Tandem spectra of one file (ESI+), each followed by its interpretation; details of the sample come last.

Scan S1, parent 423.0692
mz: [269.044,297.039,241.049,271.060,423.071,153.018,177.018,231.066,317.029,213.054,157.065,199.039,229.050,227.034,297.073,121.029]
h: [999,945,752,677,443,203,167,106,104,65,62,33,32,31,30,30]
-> Ranked ion formulas (unconfirmed): C20H16NaO9+ 0.23. Eluted at 149 s.

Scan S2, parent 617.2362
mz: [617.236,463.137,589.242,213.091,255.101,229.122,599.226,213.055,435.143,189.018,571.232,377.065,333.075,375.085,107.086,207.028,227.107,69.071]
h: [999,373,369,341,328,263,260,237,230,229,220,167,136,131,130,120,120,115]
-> Ranked ion formulas (unconfirmed): C28H42O13P+ 0.57; C33H38NaO10+ 0.28. The first would be C28H41O13P as [M+H]+. Under C28H42O13P+: fragment formulas: 599.226 C28H40O12P+, 589.242 C27H42O12P+, 571.232 C27H40O11P+, 463.137 C19H28O11P+, 377.065 C14H18O10P+, 375.085 C15H20O9P+, 229.122 C15H17O2+, 227.107 C15H15O2+, 213.091 C14H13O2+, 213.055 C13H9O3+, 207.028 C10H7O5+, 107.086 C8H11+, 69.071 C5H9+. Mass differences fit H2O to 599.226, CO to 589.242, CH2O2 to 571.232. Eluted at 187 s.

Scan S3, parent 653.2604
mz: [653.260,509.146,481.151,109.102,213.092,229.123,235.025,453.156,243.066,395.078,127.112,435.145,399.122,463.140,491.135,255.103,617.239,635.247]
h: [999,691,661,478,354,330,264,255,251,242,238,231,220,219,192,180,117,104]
label: ["C35H41O12+ (precursor)","C27H25O10+ (C8H16O2 lost)","C26H25O9+ (C9H16O3 lost)","C8H13+","C14H13O2+","C15H17O2+","C11H7O6+","C25H25O8+","C14H11O4+","C21H15O8+","C8H15O+","C25H23O7+","C25H19O5+","C26H23O8+ (C9H18O4 lost)","C27H23O9+ (C8H18O3 lost)","C16H15O3+","C35H37O10+ (2 H2O lost)","C35H39O11+ (H2O lost)"]
-> Ion formula probably C35H41O12+. (p = 0.55). Eluted at 176 s.

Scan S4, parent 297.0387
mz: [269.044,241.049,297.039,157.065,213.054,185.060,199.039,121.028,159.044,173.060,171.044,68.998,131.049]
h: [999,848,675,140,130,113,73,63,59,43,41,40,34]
label: ["C15H9O5+ (CO lost)","C14H9O4+ (C2O2 lost)","C16H9O6+ (precursor)",null,"C13H9O3+ (C3O3 lost)",null,"C12H7O3+ (C4H2O3 lost)",null,null,null,null,"C3HO2+",null]
-> Ion formula probably C16H9O6+. (p = 0.54). Eluted at 149 s.

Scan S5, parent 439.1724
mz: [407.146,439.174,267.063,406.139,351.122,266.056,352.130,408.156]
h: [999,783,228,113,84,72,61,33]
label: ["C22H24NaO6+ (CH4O lost)","C23H28NaO7+ (precursor)","C14H12NaO4+ (C9H16O3 lost)",null,null,null,null,null]
-> Ion formula probably C23H28NaO7+. (p = 0.80). Eluted at 154 s.

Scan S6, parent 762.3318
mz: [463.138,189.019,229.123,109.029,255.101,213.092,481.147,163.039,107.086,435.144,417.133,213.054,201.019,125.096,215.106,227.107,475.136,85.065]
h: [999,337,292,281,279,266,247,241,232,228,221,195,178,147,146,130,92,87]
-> Small ions: 107.086 C8H11+, 85.065 C5H9O+. Eluted at 190 s.

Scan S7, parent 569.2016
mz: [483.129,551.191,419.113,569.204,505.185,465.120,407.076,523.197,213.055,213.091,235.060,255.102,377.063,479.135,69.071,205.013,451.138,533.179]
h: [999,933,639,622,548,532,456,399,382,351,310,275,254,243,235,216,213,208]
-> Ranked ion formulas (unconfirmed): C28H34NaO11+ 0.37. Mass differences fit H2O to 551.191, CH2O2 to 523.197, CH2O2 + H2O to 505.185. Small ions: 69.071 C5H9+. Eluted at 173 s.

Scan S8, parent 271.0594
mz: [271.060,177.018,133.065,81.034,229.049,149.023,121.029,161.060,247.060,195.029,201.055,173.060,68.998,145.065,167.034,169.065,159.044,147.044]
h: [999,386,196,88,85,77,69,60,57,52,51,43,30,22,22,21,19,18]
label: ["C15H11O5+ (precursor)","C9H5O4+ (C6H6O lost)",null,"C5H5O+ (C10H6O4 lost)","C13H9O4+ (C2H2O lost)","C8H5O3+ (C7H6O2 lost)","C7H5O2+ (C8H6O3 lost)",null,null,"C9H7O5+ (C6H4 lost)","C12H9O3+ (C3H2O2 lost)","C11H9O2+ (C4H2O3 lost)","C3HO2+",null,"C8H7O4+ (C7H4O lost)","C12H9O+ (C3H2O4 lost)","C10H7O2+ (C5H4O3 lost)","C9H7O2+ (C6H4O3 lost)"]
-> Ion formula probably C15H11O5+. (p = 0.80). Eluted at 148 s.

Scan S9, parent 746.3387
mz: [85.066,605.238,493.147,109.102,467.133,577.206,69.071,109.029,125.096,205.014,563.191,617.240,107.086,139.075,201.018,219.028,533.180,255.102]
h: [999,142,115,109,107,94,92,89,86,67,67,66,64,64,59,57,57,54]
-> Small ions: 109.102 C8H13+, 109.029 C6H5O2+, 107.086 C8H11+, 85.066 C5H9O+, 69.071 C5H9+. Eluted at 170 s.

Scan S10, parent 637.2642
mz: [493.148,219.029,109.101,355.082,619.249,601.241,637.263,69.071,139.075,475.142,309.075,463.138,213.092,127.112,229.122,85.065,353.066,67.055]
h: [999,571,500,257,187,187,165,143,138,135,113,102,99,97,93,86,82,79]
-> Ranked ion formulas (unconfirmed): C35H41O11+ 0.47. Small ions: 109.101 C8H13+, 85.065 C5H9O+, 69.071 C5H9+, 67.055 C5H7+. Eluted at 191 s.

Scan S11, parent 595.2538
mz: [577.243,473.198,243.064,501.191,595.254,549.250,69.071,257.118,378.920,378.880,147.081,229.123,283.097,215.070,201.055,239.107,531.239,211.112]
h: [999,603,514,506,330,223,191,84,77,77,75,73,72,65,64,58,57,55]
label: ["C33H37O9+ (H2O lost)","C29H29O6+ (C4H10O4 lost)","C14H11O4+","C30H29O7+ (C3H10O3 lost)","C33H39O10+ (precursor)","C32H37O8+ (CH2O2 lost)","C5H9+","C16H17O3+",null,null,"C10H11O+","C15H17O2+","C17H15O4+","C13H11O3+","C12H9O3+","C16H15O2+","C32H35O7+ (CH2O2 + H2O lost)","C15H15O+"]
-> Ion formula probably C33H39O10+. (p = 0.78). Eluted at 179 s.

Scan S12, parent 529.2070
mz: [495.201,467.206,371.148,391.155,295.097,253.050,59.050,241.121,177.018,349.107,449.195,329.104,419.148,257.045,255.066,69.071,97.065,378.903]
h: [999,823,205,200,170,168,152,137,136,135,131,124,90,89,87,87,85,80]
label: [null,"C27H31O7+ (CH2O3 lost)",null,"C24H23O5+ (C4H10O5 lost)","C18H15O4+","C15H9O4+",null,null,"C9H5O4+","C21H17O5+ (C7H16O5 lost)","C27H29O6+ (CH4O4 lost)","C18H17O6+","C25H23O6+ (C3H10O4 lost)","C14H9O5+","C15H11O4+","C5H9+","C6H9O+",null]
-> Ion formula probably C28H33O10+. (p = 0.54). Eluted at 156 s.

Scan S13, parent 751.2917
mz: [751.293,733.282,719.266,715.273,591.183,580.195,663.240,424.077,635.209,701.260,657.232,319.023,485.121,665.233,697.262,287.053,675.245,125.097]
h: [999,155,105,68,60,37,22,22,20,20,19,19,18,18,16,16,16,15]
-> Ranked ion formulas (unconfirmed): C35H47N2O16+ 0.17; C38H48NaO14+ 0.11. Mass differences fit H2O to 733.282, CH4O to 719.266, 2 H2O to 715.273, 3 H2O to 697.262. Small ions: 125.097 C8H13O+. Eluted at 182 s.

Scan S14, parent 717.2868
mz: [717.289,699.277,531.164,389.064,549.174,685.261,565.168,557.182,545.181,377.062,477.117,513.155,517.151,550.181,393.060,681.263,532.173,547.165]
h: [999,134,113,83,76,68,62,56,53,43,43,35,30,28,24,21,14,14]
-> Mass differences fit H2O to 699.277, CH4O to 685.261. Eluted at 185 s.

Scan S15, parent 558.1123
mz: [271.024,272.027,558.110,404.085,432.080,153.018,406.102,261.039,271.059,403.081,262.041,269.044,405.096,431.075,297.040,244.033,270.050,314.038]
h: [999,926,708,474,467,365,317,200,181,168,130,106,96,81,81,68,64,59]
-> Likely Fukugetin, O=C1c2c(O)cc(O)cc2OC(c2ccc(O)cc2)C1c1c(O)cc(O)c2c(=O)cc(-c3ccc(O)c(O)c3)oc12 (C30H20O11, [M+H]+). Class: Flavonoids. What was isolated is the M+1 isotope of that ion. (p = 0.80). Eluted at 149 s.

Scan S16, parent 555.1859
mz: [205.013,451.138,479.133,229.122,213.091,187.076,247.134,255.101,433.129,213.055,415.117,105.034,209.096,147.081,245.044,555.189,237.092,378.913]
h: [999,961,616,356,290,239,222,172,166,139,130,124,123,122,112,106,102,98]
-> Ranked ion formulas (unconfirmed): C29H31O11+ 0.62. The first would be C29H30O11 as [M+H]+. Under C29H31O11+: peaks explained: 479.133 C26H23O9+, 451.138 C25H23O8+, 433.129 C25H21O7+, 255.101 C16H15O3+, 247.134 C15H19O3+, 245.044 C13H9O5+, 237.092 C16H13O2+, 229.122 C15H17O2+, 213.091 C14H13O2+, 213.055 C13H9O3+, 209.096 C15H13O+, 187.076 C12H11O2+, 147.081 C10H11O+, 105.034 C7H5O+. Eluted at 159 s.

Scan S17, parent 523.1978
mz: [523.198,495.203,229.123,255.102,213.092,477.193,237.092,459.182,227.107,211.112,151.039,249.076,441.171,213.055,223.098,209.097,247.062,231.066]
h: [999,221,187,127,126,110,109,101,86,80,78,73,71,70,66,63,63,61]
label: ["C29H31O9+ (precursor)","C28H31O8+ (CO lost)","C15H17O2+","C16H15O3+","C14H13O2+","C28H29O7+ (CH2O2 lost)","C16H13O2+","C28H27O6+ (CH2O2 + H2O lost)","C15H15O2+","C15H15O+","C8H7O3+","C13H13O5+","C28H25O5+ (CH6O4 lost)","C13H9O3+","C12H15O4+","C15H13O+","C13H11O5+","C13H11O4+"]
-> Ion formula probably C29H31O9+. (p = 0.80). Eluted at 189 s.

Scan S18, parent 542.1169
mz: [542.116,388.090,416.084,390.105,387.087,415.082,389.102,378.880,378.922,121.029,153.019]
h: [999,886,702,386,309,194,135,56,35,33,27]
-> Ion formula C30H21O10+; adduct and structure open. What was isolated is the M+1 isotope of that ion. Eluted at 165 s.

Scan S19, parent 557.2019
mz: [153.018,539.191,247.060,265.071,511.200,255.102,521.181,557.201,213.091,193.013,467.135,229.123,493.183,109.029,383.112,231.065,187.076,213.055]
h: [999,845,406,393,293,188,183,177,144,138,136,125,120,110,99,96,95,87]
label: ["C7H5O4+","C29H31O10+ (H2O lost)","C13H11O5+","C13H13O6+","C28H31O9+ (CH2O2 lost)","C16H15O3+","C29H29O9+ (2 H2O lost)","C29H33O11+ (precursor)","C14H13O2+","C9H5O5+","C25H23O9+ (C4H10O2 lost)","C15H17O2+",null,"C6H5O2+","C21H19O7+ (C8H14O4 lost)","C13H11O4+","C12H11O2+","C13H9O3+"]
-> Ion C29H33O11+, likely [M+H]+ of C29H32O11; structure open. (p = 0.77). Eluted at 171 s.
Candidates for C29H32O11 [M+H]+, with the chance of each: 32% Cordyanhydride B, CCC=CC1=C(CC(CC)CC2=C(CC(CC)CC3=C(CCC(=O)O)C(=O)OC3=O)C(=O)OC2=O)C(=O)OC1=O; 68% other

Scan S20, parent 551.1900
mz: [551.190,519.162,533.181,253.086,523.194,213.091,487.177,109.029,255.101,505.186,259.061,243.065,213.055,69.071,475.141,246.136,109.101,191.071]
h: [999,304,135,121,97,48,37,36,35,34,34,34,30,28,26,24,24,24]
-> Ranked ion formulas (unconfirmed): C29H28N4NaO6+ 0.13. Mass differences fit H2O to 533.181, CH2O2 to 505.186. Small ions: 109.101 C8H13+, 109.029 C6H5O2+, 69.071 C5H9+. Eluted at 157 s.

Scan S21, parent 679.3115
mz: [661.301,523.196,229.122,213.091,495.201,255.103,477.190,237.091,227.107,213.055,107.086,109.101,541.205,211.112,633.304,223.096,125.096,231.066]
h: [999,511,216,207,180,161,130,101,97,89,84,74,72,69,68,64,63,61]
label: ["C38H45O10+ (H2O lost)","C29H31O9+ (C9H16O2 lost)","C15H17O2+","C14H13O2+","C28H31O8+ (C10H16O3 lost)","C16H15O3+","C28H29O7+","C16H13O2+","C15H15O2+","C13H9O3+","C8H11+","C8H13+",null,"C15H15O+",null,"C12H15O4+","C8H13O+","C13H11O4+"]
-> Ion C38H47O11+, likely [M+H]+ of C38H46O11; structure open. Class: Benzopyrans. (p = 0.83). Eluted at 177 s.
Candidates for C38H46O11 [M+H]+, with the chance of each: 19% CC(=CCC12OC(C)(C)C3CC(C=C4C(=O)c5c(O)c6c(c(CC(O)C(C)(C)O)c5OC431)OC(C)(CC=CC(C)(C)O)C=C6)C2=O)OC=O; 81% other

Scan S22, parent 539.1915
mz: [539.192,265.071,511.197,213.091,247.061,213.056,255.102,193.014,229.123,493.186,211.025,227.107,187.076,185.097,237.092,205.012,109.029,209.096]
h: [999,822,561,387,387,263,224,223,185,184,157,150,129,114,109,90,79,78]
label: ["C29H31O10+ (precursor)","C13H13O6+","C28H31O9+ (CO lost)","C14H13O2+","C13H11O5+","C13H9O3+","C16H15O3+","C9H5O5+","C15H17O2+","C28H29O8+ (CH2O2 lost)","C9H7O6+","C15H15O2+","C12H11O2+","C13H13O+","C16H13O2+",null,"C6H5O2+","C15H13O+"]
-> Ion C29H31O10+, likely [M+H]+ of C29H30O10; structure open. (p = 0.72). Eluted at 190 s.

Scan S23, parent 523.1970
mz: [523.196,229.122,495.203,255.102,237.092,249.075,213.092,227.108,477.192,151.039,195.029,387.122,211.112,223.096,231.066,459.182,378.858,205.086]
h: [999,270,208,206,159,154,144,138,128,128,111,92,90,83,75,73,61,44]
label: ["C29H31O9+ (precursor)","C15H17O2+","C28H31O8+ (CO lost)","C16H15O3+","C16H13O2+",null,"C14H13O2+","C15H15O2+","C28H29O7+ (CH2O2 lost)","C8H7O3+","C9H7O5+","C24H19O5+ (C5H12O4 lost)","C15H15O+","C12H15O4+","C13H11O4+","C28H27O6+ (CH2O2 + H2O lost)",null,"C12H13O3+"]
-> Ion formula probably C29H31O9+. (p = 0.80). Eluted at 167 s.

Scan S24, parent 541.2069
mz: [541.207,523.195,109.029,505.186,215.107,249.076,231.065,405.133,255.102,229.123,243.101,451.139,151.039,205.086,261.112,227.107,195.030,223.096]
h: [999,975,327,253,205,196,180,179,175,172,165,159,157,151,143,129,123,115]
label: ["C29H33O10+ (precursor)","C29H31O9+ (H2O lost)","C6H5O2+","C29H29O8+ (2 H2O lost)","C14H15O2+","C13H13O5+","C13H11O4+","C24H21O6+ (C5H12O4 lost)","C16H15O3+","C15H17O2+","C15H15O3+","C25H23O8+ (C4H10O2 lost)","C8H7O3+","C12H13O3+","C15H17O4+","C15H15O2+","C9H7O5+","C12H15O4+"]
-> Ion formula probably C29H33O10+. (p = 0.80). Eluted at 170 s.

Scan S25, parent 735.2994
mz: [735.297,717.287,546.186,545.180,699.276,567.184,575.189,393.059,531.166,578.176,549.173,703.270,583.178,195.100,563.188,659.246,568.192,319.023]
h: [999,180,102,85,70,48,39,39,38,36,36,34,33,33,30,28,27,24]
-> Ranked ion formulas (unconfirmed): C38H48NaO13+ 0.33. Mass differences fit H2O to 717.287. Eluted at 175 s.

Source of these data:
Source: Garcinia hanburyi
MS platform: Q Exactive
Method: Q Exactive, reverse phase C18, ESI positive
Extract: ethyl acetate (100%)
Material: leaves
Title: sdiv ecometabolomics toydataset
